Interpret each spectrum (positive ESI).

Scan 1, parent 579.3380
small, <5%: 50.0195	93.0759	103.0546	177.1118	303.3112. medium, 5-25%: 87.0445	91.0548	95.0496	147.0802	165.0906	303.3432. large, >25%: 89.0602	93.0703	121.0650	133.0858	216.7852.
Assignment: [M+H]+ of C28H50O12; best candidate, uncertain: OCCOCCOCCOCCOCCOCCOCCOCCOCCOCCOCCOc1ccccc1. Class: Phenol ethers. Confidence 0.66. Retention time: 6.5 min.
Possible structures for C28H50O12 [M+H]+ (probability): OCCOCCOCCOCCOCCOCCOCCOCCOCCOCCOCCOc1ccccc1, p=0.66 | not listed, p=0.34
Peak formulas, by exact mass: 177.1118 C8H17O4+ | 165.0906 C10H13O2+ | 147.0802 C10H11O+ | 133.0858 C6H13O3+ | 121.0650 C8H9O+ | 103.0546 C8H7+ | 95.0496 C6H7O+ | 93.0703 C7H9+ | 91.0548 C7H7+ | 89.0602 C4H9O2+ | 87.0445 C4H7O2+

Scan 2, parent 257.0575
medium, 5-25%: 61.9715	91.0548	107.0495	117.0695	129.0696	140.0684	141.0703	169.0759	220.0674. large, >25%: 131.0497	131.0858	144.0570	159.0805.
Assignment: Ion formula probably C11H14O5P+. Confidence 0.61. Retention time: 6.5 min.
Peak formulas, by exact mass: 159.0805 C11H11O+ (loss of H3PO4) | 144.0570 C10H8O+• | 141.0703 C11H9+ (loss of H5O5P) | 131.0858 C10H11+ (loss of CH3O5P) | 131.0497 C9H7O+ (loss of C2H7O4P) | 129.0696 C10H9+ (loss of CH5O5P) | 117.0695 C9H9+ (loss of C2H5O5P) | 107.0495 C7H7O+ (loss of C4H7O4P) | 91.0548 C7H7+ (loss of C4H7O5P)

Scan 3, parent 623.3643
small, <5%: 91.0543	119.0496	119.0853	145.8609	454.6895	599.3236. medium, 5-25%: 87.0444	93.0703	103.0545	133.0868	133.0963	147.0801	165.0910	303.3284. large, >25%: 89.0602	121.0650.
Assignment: Likely OCCOCCOCCOCCOCCOCCOCCOCCOCCOCCOCCOCCOc1ccccc1 (C30H54O13, [M+H]+). Class: Phenol ethers. Confidence 0.71. Retention time: 6.5 min.
Possible structures for C30H54O13 [M+H]+ (probability): OCCOCCOCCOCCOCCOCCOCCOCCOCCOCCOCCOCCOc1ccccc1, p=0.71 | not listed, p=0.29
Peak formulas, by exact mass: 165.0910 C10H13O2+ from *CCOCCOc1ccccc1 | 147.0801 C10H11O+ | 133.0868 C6H13O3+ from *CCOCCOCCO | 121.0650 C8H9O+ from *CCOc1ccccc1 | 103.0545 C8H7+ | 93.0703 C7H9+ | 91.0543 C7H7+ | 89.0602 C4H9O2+ from *CCOCCO | 87.0444 C4H7O2+

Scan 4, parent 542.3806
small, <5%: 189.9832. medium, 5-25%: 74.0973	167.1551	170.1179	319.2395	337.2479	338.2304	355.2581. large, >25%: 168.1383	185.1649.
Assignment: Low-mass fragments fit 170.1179 C9H16NO2+, 168.1383 C10H18NO+, 167.1551 C10H19N2+. Ranked ion formulas (unconfirmed): C28H52N3O7+ (81% of fragment height). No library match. Retention time: 6.6 min.

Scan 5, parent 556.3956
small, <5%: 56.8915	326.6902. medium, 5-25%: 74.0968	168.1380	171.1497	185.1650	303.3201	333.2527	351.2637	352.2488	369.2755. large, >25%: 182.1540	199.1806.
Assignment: Low-mass fragments fit 171.1497 C9H19N2O+, 74.0968 C4H12N+. Ranked ion formulas (unconfirmed): C29H54N3O7+ (79% of fragment height). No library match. Retention time: 7.0 min.

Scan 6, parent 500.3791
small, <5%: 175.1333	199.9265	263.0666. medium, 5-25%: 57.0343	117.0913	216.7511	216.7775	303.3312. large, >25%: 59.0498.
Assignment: [M+NH4]+ of C24H50O9; best candidate, uncertain: PPG (8), CC(O)COC(C)COC(C)COC(C)COC(C)COC(C)COC(C)COC(C)CO. Class: Organooxygen compounds. Confidence 0.70. Retention time: 7.0 min.
Possible structures for C24H50O9 [M+NH4]+ (probability): PPG (8), CC(O)COC(C)COC(C)COC(C)COC(C)COC(C)COC(C)COC(C)CO, p=0.70 | CC(O)COC(C)COC(C)COC(C)COCC(C)OCC(C)OCC(C)OCC(C)O, p=0.06 | not listed, p=0.24
Peak formulas, by exact mass: 175.1333 C9H19O3+ | 117.0913 C6H13O2+ | 59.0498 C3H7O+ | 57.0343 C3H5O+

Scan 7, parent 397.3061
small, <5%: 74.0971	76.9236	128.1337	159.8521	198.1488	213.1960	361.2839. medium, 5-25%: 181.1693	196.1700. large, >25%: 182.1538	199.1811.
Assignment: Likely formula C22H40N2O4 ([M+H]+, ion C22H41N2O4+). Confidence 0.82. Retention time: 7.1 min.
Peak formulas, by exact mass: 213.1960 C12H25N2O+ (loss of C10H16O3) | 199.1811 C11H23N2O+ (loss of C11H18O3) | 198.1488 C11H20NO2+ (loss of C11H21NO2) | 196.1700 C12H22NO+ | 182.1538 C11H20NO+ | 74.0971 C4H12N+

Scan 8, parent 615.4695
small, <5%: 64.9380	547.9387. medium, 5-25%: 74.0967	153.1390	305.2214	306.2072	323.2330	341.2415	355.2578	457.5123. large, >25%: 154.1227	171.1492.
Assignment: Low-mass fragments fit 171.1492 C9H19N2O+, 154.1227 C9H16NO+, 153.1390 C9H17N2+, 74.0967 C4H12N+. No formula scored well. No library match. Retention time: 7.1 min.

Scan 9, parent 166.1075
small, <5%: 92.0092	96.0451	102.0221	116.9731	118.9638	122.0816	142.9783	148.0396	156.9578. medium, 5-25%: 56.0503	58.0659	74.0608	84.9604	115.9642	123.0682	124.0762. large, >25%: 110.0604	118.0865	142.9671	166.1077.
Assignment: Composition C6H16NO4+; not identified further. Retention time: 7.2 min.

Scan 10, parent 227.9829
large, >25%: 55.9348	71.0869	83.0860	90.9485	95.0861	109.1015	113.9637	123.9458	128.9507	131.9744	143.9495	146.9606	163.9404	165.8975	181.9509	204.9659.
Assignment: Reads as inorganic or metal-containing ion. Confidence 0.65. Retention time: 7.2 min.

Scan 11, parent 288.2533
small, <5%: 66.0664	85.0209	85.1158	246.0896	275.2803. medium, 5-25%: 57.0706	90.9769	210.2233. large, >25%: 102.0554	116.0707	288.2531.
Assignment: [M+H]+ of C16H33NO3; probably 2-(dodecylamino)-3-hydroxybutanoic acid, CCCCCCCCCCCCNC(C(=O)O)C(C)O or a near isomer. Confidence 0.79. Retention time: 7.3 min.
Possible structures for C16H33NO3 [M+H]+ (probability): 2-(dodecylamino)-3-hydroxybutanoic acid, CCCCCCCCCCCCNC(C(=O)O)C(C)O, p=0.35 | 3-[2-hydroxydodecyl(methyl)amino]propanoic acid, CCCCCCCCCCC(O)CN(C)CCC(=O)O, p=0.06 | not listed, p=0.59
Peak formulas, by exact mass: 288.2531 C16H34NO3+ precursor | 116.0707 C5H10NO2+ (loss of C11H24O) | 102.0554 C4H8NO2+ (loss of C12H26O) | 57.0706 C4H9+

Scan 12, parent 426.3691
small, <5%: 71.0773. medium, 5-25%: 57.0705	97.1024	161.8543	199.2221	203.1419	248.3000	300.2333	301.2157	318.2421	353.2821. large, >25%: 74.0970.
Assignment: Low-mass fragments fit 74.0970 C4H12N+, 57.0705 C4H9+. Ranked ion formulas (unconfirmed): C24H48N3O3+ (38% of fragment height). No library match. Retention time: 7.5 min.

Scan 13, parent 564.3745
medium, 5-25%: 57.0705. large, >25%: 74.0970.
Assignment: Low-mass fragments fit 74.0970 C4H12N+, 57.0705 C4H9+. Ranked ion formulas (unconfirmed): C28H54NO10+ (72% of fragment height). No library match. Retention time: 7.5 min.

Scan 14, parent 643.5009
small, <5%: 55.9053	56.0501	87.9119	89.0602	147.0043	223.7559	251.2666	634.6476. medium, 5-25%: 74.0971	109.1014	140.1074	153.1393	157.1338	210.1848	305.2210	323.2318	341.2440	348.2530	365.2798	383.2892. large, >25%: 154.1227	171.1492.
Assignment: Low-mass fragments fit 171.1492 C9H19N2O+, 157.1338 C8H17N2O+, 154.1227 C9H16NO+, 153.1393 C9H17N2+, 140.1074 C8H14NO+, 109.1014 C8H13+, 74.0971 C4H12N+. No formula scored well. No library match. Retention time: 7.5 min.

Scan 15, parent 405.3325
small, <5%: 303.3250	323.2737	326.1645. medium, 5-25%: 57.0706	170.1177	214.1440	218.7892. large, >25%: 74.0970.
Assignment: Low-mass fragments fit 170.1177 C9H16NO2+, 74.0970 C4H12N+. Ranked ion formulas (unconfirmed): C21H45N2O5+ (51% of fragment height). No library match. Retention time: 7.6 min.

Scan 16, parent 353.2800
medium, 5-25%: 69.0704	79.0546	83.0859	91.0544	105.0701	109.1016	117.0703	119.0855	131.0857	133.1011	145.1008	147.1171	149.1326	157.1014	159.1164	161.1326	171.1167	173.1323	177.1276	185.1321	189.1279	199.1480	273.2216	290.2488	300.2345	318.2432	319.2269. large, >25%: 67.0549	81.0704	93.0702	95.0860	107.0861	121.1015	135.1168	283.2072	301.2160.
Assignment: Losses from the precursor: H2O + NH3 to 318.2432. Low-mass fragments fit 161.1326 C12H17+, 149.1326 C11H17+, 147.1171 C11H15+, 135.1168 C10H15+, 133.1011 C10H13+, 131.0857 C10H11+, 121.1015 C9H13+, 119.0855 C9H11+, 117.0703 C9H9+, 109.1016 C8H13+, 107.0861 C8H11+, 105.0701 C8H9+, 95.0860 C7H11+, 93.0702 C7H9+, 91.0544 C7H7+, 83.0859 C6H11+, 81.0704 C6H9+, 79.0546 C6H7+, 69.0704 C5H9+, 67.0549 C5H7+. No formula scored well. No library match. Retention time: 7.6 min.

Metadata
Instrument: Q Exactive HF
Study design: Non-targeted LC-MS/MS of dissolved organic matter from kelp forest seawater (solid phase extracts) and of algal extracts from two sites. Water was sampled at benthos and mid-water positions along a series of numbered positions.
Run type: blank
Title: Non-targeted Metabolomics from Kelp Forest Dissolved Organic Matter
